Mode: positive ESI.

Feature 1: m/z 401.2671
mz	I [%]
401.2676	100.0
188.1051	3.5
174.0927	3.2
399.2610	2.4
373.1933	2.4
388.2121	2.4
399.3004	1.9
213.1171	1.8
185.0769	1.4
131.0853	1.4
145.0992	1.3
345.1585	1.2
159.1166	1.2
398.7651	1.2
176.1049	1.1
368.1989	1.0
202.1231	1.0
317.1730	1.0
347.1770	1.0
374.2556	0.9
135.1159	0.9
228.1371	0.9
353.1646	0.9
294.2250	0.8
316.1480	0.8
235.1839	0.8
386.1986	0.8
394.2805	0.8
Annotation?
Ion formula probably C23H38NaO4+. A better scan would help confirm this. RT = 9.1 min

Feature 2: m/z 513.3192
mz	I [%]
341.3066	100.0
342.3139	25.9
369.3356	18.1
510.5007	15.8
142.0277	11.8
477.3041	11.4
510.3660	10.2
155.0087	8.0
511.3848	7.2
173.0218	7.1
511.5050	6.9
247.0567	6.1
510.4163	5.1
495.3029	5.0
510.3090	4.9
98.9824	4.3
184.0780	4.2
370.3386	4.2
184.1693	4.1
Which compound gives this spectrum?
Ion formula probably C24H50O9P+. A better scan would help confirm this. RT = 9.1 min

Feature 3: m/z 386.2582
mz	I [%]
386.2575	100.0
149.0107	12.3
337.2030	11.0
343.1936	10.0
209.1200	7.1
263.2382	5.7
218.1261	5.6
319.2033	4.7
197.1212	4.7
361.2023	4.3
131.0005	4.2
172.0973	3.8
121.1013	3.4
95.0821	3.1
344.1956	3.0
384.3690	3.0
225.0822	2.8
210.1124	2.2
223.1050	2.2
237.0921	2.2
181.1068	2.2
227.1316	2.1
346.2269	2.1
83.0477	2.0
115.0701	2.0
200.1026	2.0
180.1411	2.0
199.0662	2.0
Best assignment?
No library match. No formula scored well. Fragments with one fitting formula: 172.0973 C8H14NO3+, 121.1013 C9H13+. RT = 9.2 min

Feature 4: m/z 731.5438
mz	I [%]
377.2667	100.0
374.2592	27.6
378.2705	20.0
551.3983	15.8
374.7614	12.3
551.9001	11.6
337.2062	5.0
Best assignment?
Ion formula probably C42H76NaO8+. A better scan would help confirm this. RT = 9.2 min

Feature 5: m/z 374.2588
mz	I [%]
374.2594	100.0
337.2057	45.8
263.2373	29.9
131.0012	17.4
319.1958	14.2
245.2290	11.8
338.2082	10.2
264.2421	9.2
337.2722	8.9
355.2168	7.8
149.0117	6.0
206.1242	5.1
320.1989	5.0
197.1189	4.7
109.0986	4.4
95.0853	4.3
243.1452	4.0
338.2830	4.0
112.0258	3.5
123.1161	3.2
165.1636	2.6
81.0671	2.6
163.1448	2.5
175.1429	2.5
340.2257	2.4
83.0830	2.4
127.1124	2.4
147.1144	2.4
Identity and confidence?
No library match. No formula scored well. Fragments with one fitting formula: 165.1636 C12H21+, 123.1161 C9H15+, 95.0853 C7H11+. RT = 9.2 min

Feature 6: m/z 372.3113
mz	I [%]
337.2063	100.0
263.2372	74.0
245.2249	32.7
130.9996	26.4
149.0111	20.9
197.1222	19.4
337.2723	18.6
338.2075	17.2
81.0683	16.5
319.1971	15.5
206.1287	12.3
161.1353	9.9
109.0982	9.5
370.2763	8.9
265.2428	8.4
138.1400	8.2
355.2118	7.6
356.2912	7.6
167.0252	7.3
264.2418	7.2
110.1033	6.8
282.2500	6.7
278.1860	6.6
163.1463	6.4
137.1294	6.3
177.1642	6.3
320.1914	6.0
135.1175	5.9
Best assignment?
Ion formula probably C21H42NO4+. A better scan would help confirm this. Some main peaks are unassigned, so the spectrum may be mixed. RT = 9.2 min

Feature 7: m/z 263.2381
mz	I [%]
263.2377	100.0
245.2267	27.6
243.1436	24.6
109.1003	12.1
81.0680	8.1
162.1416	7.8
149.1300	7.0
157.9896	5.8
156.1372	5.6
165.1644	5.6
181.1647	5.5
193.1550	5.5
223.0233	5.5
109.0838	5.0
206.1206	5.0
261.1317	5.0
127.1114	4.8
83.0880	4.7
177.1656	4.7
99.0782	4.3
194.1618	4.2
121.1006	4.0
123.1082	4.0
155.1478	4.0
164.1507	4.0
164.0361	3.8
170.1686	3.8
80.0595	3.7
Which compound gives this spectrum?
Ion formula C18H31O+; adduct and structure open. RT = 9.2 min

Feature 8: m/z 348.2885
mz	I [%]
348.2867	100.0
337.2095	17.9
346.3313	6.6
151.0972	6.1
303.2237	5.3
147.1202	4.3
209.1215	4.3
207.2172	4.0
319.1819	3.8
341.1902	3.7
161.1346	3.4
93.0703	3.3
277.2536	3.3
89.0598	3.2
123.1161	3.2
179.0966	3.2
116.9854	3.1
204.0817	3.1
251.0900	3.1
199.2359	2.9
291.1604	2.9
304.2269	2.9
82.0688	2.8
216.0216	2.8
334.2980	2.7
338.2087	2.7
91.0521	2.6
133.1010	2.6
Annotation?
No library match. No formula scored well. Fragments with one fitting formula: 133.1010 C10H13+, 123.1161 C9H15+, 93.0703 C7H9+, 89.0598 C4H9O2+. Often a marker: 89.0598 (polyethylene glycol unit); isomers are possible. RT = 9.3 min

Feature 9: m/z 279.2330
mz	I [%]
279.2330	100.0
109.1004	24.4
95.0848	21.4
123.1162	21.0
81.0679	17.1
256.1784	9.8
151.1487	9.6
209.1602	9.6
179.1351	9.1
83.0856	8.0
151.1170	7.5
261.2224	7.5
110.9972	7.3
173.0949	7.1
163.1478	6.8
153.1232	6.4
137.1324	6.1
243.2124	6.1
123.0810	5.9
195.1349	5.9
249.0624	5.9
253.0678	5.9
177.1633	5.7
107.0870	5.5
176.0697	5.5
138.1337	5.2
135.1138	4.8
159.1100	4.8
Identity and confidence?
Ion formula C18H31O2+; adduct and structure open. RT = 9.3 min

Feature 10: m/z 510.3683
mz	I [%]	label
142.0256	100.0	C2H9NO4P+
369.3494	44.9	C27H45+
147.1190	10.3
492.3440	9.0
243.2099	6.2	C18H27+
161.1310	6.0
370.3542	5.3
Identity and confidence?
[M+H]+ of C29H52NO4P; probably CC(C)CCCC(C)C1CCC2C3CC=C4CC(OP(=O)(O)OCCN)CCC4(C)C3CCC12C or a near isomer. RT = 9.3 min.
Structure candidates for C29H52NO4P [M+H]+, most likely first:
  CC(C)CCCC(C)C1CCC2C3CC=C4CC(OP(=O)(O)OCCN)CCC4(C)C3CCC12C, p=34%
  other, p=66%

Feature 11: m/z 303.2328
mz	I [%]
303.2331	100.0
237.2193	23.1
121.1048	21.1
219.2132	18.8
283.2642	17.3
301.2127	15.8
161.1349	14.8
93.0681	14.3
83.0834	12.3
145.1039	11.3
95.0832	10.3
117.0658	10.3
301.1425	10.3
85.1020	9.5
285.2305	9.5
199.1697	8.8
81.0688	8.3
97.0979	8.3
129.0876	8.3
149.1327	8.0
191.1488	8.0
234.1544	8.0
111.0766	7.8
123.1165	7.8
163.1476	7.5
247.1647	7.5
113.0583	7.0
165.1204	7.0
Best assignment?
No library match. No formula scored well. Fragments with one fitting formula: 163.1476 C12H19+, 149.1327 C11H17+, 123.1165 C9H15+, 81.0688 C6H9+. RT = 9.3 min

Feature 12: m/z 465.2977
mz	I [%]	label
339.2901	100.0	C21H39O3+
183.0432	38.8
447.2886	23.0
340.2927	17.4
155.0121	15.4
448.2848	9.6
127.0175	8.7
463.2869	7.9
201.0500	6.1
463.3151	5.9
140.0677	4.8
265.2519	4.7	C18H33O+
Which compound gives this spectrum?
Ion formula probably C23H46O7P+. A better scan would help confirm this. RT = 9.3 min.
Structure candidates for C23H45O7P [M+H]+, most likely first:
  CCCCCCCCC=CCCCCCCCC(=O)OCC(O)COP(=O)(O)OCC, p=31%
  CCCCCCCCC=CCCCCCCCC(=O)OCC(O)COP(=O)(OC)OC, p=26%
  other, p=43%

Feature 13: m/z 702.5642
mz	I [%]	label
348.2886	100.0	C22H38NO2+
377.2668	68.0	C23H37O4+
349.2932	20.8
378.2719	17.2
229.1559	6.6
347.1899	4.9
347.2664	4.7
Identity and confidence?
Ion formula probably C43H76NO6+. A better scan would help confirm this. RT = 9.3 min

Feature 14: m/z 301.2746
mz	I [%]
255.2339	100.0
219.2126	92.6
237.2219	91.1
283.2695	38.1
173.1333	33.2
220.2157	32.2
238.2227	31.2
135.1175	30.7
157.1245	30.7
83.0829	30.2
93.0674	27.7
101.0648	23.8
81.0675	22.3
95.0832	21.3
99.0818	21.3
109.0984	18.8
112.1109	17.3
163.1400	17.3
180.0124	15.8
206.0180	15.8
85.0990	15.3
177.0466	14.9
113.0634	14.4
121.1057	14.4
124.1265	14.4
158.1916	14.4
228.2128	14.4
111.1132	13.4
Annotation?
Ion formula probably C18H37O3+. Some main peaks are unassigned, so the spectrum may be mixed. RT = 9.3 min

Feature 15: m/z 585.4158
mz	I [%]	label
441.3743	100.0
423.3626	71.5	C30H47O+
145.0486	45.4	C6H9O4+
217.1940	34.5	C16H25+
442.3770	33.9
203.1821	27.0
205.1961	24.1
161.1316	22.1	C12H17+
424.3643	20.0
177.1638	19.0	C13H21+
175.1469	17.9	C13H19+
133.1001	17.0	C10H13+
121.1002	14.6	C9H13+
189.1651	14.6
95.0844	13.7	C7H11+
119.0846	12.3	C9H11+
145.1007	12.2	C11H13+
147.1176	12.0
405.3525	12.0	C30H45+
585.4128	12.0	precursor
123.1169	10.3	C9H15+
107.0843	9.7	C8H11+
135.1164	9.7	C10H15+
393.3514	9.3	C29H45+
231.2091	9.1	C17H27+
205.1608	8.9
159.1139	8.7
199.1497	8.7
Which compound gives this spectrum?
Ion formula probably C36H57O6+. RT = 9.4 min

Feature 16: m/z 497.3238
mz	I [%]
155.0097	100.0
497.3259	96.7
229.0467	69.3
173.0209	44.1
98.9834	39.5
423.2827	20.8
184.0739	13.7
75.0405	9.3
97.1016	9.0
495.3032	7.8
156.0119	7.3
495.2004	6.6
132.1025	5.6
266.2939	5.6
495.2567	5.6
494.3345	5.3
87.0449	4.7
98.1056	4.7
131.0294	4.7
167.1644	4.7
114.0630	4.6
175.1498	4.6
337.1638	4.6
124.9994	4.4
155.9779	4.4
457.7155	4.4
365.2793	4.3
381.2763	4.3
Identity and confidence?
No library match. No formula scored well. Fragments with one fitting formula: 132.1025 C6H14NO2+, 97.1016 C7H13+. RT = 9.4 min

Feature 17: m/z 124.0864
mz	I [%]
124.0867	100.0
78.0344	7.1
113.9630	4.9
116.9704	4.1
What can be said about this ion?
Ion formula probably C6H10N3+. A better scan would help confirm this. RT = 9.4 min

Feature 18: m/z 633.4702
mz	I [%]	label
633.4700	100.0	precursor
337.2358	90.6
338.2378	12.5
319.2262	9.6	C20H31O3+
339.2354	5.7	C16H35O7+
What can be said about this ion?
Ion formula probably C36H66NaO7+. RT = 9.4 min.
Structure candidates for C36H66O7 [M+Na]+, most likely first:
  CCCCCC=CCC(O)C(O)CCCCCCCC(=O)OC(CCCCCCCC(=O)O)C(O)CC=CCCCCC (in silico), p=6%
  CCCCCC=CCC(O)C(O)CCCCCCCC(=O)OC(CC=CCCCCC)C(O)CCCCCCCC(=O)O (in silico), p=3%
  CCCCCCC(O)CC=CCCCCCCC(O)C(=O)OC(CCCCCCC=CCC(O)CCCCCC)C(=O)O (in silico), p=3%
  other, p=88%

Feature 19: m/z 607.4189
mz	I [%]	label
165.0912	100.0	C10H13O2+
423.3613	29.3	C30H47O+
431.3903	28.1
279.2328	19.1
201.1631	17.8	C15H21+
127.0402	16.0
315.2628	10.7
567.3983	10.2
593.4758	9.7
133.1001	9.4	C10H13+
321.2390	9.4
365.3246	9.2
605.3406	9.2
135.1138	8.9
166.0971	8.9
261.2232	8.4
229.1932	8.3
297.2451	8.1
137.0982	7.3
604.4399	7.3
184.0718	7.0
173.1323	6.9	C13H17+
605.4415	6.9
164.1551	6.7
226.9432	5.9
311.2226	5.8	C18H31O4+
432.3821	5.8
604.3338	5.8
What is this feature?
Ion formula probably C35H59O8+. A better scan would help confirm this. RT = 9.4 min

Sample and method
Source: Mus musculus
Acquired on: maXis
Study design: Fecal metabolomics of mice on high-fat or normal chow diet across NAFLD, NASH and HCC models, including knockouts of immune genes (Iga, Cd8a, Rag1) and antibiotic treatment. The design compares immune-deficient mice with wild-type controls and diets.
Health: NASH, adenomas, no IgA
Treatment: normal chow diet
Genotype: Iga knockout
Method: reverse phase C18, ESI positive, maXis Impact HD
Extract: ethanol-water (9:1)
Antibiotics: none
Strain: C57Bl/6
Time: 11 months
Material: feces
Dataset: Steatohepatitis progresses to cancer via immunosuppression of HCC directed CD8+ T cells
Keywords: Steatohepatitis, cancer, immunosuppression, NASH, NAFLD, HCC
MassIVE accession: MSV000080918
